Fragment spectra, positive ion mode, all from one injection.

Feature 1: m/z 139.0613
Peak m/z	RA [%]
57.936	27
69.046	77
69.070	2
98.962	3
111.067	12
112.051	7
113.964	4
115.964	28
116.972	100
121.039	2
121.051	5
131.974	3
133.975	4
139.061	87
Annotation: Losses from the precursor: CO to 111.067. RT = 35.6 min

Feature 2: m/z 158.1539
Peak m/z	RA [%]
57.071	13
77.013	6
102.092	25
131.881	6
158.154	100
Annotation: C9H20NO+; most likely C9H19NO as [M+H]+. No structure assigned. Estimated probability 0.89. RT = 36.0 min.
Ranked candidates for C9H19NO [M+H]+: N,N-dibutylformamide, CCCCN(C=O)CCCC (0.28) | N-tert-butyl-2,2-dimethylpropanamide, CC(C)(C)NC(=O)C(C)(C)C (0.04) | not listed (0.68)
Fragment ions: 57.071 C4H9+ | 102.092 C5H12NO+ | 158.154 precursor

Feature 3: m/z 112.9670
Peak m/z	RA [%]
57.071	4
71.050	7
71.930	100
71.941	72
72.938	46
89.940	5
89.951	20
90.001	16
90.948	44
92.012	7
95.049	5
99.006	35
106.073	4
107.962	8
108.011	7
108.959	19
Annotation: Likely inorganic or metal-containing ion. Estimated probability 0.80. RT = 36.4 min

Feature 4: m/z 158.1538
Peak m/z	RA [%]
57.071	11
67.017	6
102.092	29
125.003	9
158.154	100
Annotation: C9H20NO+; most likely C9H19NO as [M+H]+. No structure assigned. Estimated probability 0.90. RT = 36.5 min.
Ranked candidates for C9H19NO [M+H]+: N,N-dibutylformamide, CCCCN(C=O)CCCC (0.33) | N-tert-butyl-2,2-dimethylpropanamide, CC(C)(C)NC(=O)C(C)(C)C (0.03) | not listed (0.64)
Fragment ions: 57.071 C4H9+ | 102.092 C5H12NO+ | 158.154 precursor

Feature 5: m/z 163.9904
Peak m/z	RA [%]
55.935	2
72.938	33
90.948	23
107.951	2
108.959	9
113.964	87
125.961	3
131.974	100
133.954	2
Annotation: Likely inorganic or metal-containing ion. Estimated probability 0.80. RT = 37.0 min

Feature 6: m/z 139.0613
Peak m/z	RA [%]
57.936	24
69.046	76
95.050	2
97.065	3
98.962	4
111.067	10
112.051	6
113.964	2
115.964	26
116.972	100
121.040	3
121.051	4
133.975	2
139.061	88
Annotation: Losses from the precursor: CO to 111.067. RT = 37.1 min

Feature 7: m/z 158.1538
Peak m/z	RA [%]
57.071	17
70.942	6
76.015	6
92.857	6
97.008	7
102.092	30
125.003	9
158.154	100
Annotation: C9H20NO+; most likely C9H19NO as [M+H]+. No structure assigned. This scan alone may not settle the call. Estimated probability 0.87. RT = 37.2 min.
Ranked candidates for C9H19NO [M+H]+: N,N-dibutylformamide, CCCCN(C=O)CCCC (0.31) | N-tert-butyl-2,2-dimethylpropanamide, CC(C)(C)NC(=O)C(C)(C)C (0.07) | N-butyl-N-(2-methylpropyl)formamide, CCCCN(C=O)CC(C)C (0.03) | not listed (0.59)
Fragment ions: 57.071 C4H9+ | 102.092 C5H12NO+ | 158.154 precursor

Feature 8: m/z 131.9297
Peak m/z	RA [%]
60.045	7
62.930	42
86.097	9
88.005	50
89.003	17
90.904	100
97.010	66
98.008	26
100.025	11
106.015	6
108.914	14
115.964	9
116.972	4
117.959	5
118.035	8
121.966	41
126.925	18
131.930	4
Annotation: Likely iron adduct ion: FeC2H3NCl+. Estimated probability 0.97. RT = 37.3 min

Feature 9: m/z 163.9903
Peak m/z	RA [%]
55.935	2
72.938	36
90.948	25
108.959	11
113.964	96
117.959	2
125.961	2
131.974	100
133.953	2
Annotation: Likely inorganic or metal-containing ion. Estimated probability 0.80. RT = 37.6 min

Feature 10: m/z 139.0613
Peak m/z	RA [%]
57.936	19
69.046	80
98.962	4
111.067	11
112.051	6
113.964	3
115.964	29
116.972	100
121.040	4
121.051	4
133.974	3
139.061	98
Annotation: Losses from the precursor: CO to 111.067. RT = 37.8 min

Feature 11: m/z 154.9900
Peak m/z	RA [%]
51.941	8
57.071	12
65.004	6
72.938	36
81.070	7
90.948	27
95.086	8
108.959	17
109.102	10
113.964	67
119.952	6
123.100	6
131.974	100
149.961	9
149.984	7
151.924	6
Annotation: Likely inorganic or metal-containing ion. Estimated probability 0.80. RT = 38.6 min

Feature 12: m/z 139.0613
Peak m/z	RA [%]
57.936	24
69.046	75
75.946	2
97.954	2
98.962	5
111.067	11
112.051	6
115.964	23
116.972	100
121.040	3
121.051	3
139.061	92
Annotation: Losses from the precursor: CO to 111.067. RT = 38.8 min

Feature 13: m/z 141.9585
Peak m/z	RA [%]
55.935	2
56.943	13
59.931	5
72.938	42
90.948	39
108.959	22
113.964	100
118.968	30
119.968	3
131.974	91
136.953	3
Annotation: Likely inorganic or metal-containing ion. Estimated probability 0.80. RT = 39.1 min

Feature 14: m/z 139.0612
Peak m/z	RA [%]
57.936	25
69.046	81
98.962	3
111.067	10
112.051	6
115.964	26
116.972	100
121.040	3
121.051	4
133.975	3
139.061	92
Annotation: Losses from the precursor: CO to 111.067. RT = 39.5 min

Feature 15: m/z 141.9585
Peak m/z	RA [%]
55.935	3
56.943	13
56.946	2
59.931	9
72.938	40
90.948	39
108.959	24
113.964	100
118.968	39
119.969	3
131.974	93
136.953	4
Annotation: Likely inorganic or metal-containing ion. Estimated probability 0.80. RT = 39.8 min

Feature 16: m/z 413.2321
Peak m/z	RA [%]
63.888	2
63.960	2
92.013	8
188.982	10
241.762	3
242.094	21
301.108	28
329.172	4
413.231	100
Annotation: Tentative composition C25H33O5+. This scan alone may not settle the call. Estimated probability 0.70. RT = 40.6 min.
Fragment ions: 242.094 C15H14O3+• | 301.108 C17H17O5+ | 413.231 precursor

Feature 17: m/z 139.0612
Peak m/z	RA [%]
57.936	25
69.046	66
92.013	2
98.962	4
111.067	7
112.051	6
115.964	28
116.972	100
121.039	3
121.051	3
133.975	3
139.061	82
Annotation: Unknown. RT = 41.0 min

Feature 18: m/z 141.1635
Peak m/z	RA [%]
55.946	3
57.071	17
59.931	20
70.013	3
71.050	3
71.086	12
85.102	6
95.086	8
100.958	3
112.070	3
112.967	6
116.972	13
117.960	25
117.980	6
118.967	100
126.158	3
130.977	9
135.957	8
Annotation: Composition C10H21+; not identified further. Much of the strong signal is not assigned to this ion. RT = 41.2 min

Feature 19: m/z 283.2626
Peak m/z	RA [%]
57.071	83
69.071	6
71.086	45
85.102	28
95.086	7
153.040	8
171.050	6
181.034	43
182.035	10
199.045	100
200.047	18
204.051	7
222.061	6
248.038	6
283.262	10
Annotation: Tentative composition C18H35O2+. Much of the strong signal is not assigned to this ion. RT = 41.4 min

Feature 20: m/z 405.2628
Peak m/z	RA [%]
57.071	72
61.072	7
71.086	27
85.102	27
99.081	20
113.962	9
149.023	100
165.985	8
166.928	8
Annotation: Tentative composition C24H37O5+. Class: Benzene and substituted derivatives. Estimated probability 0.74. RT = 42.0 min.
Fragment ions: 57.071 C4H9+ | 71.086 C5H11+ | 85.102 C6H13+ | 99.081 C6H11O+ | 149.023 C8H5O3+

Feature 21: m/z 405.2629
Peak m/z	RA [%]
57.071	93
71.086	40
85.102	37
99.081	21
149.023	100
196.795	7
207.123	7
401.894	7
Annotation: C24H37O5+; most likely C24H36O5 as [M+H]+. No structure assigned. Class: Benzene and substituted derivatives. Estimated probability 0.70. RT = 42.3 min.
Fragment ions: 57.071 C4H9+ | 71.086 C5H11+ | 85.102 C6H13+ | 99.081 C6H11O+ | 149.023 C8H5O3+ | 207.123 C9H19O5+

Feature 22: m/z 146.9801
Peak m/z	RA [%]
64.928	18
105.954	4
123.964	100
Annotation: Likely magnesium adduct ion: MgC2H4N2O2Cl+. Estimated probability 0.69. RT = 42.4 min

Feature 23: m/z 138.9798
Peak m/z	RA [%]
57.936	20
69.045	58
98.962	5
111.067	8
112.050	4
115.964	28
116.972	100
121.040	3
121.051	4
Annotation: Likely inorganic or metal-containing ion. Estimated probability 0.80. RT = 42.9 min

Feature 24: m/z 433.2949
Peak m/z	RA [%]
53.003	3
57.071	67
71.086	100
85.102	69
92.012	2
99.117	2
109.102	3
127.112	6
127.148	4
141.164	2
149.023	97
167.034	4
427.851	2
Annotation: Unknown. RT = 43.8 min

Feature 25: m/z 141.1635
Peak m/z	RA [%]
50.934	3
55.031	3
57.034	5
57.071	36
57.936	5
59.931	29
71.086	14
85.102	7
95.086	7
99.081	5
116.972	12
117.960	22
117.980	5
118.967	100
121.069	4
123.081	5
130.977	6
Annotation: Composition C10H21+; not identified further. Much of the strong signal is not assigned to this ion. RT = 44.4 min

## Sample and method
Instrument: Q Exactive
Sample metadata: method: iterative inclusion list acquisition; run type: pooled QC
Title: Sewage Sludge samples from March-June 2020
